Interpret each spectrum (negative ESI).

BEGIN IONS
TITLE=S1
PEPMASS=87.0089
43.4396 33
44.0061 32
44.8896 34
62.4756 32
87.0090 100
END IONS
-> Ion formula probably C3H3O3-. This scan alone may not settle the call. Much of the strong signal is not assigned to this ion. Retention time: 484 s. Collision energy 77.

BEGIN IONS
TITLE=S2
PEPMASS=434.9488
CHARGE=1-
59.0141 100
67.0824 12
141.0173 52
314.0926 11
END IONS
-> Probably not a sample metabolite as such: salt cluster ion, C8H15O12PNaK2-. Confidence 0.87. Retention time: 485 s. Collision energy 77.

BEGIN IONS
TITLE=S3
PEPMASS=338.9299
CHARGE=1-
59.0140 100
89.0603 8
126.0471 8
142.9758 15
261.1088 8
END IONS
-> Probably not a sample metabolite as such: salt cluster ion, C5H10O10PK2-. This scan alone may not settle the call. Confidence 0.92. Retention time: 485 s. Collision energy 77.

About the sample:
Species: Escherichia coli
Mass spectrometer: Thermo Orbitrap Exploris 240
Material: bacterial cell pellet
Dose: 4x MIC
Strain: clinical isolate
Time: 4 h
Project: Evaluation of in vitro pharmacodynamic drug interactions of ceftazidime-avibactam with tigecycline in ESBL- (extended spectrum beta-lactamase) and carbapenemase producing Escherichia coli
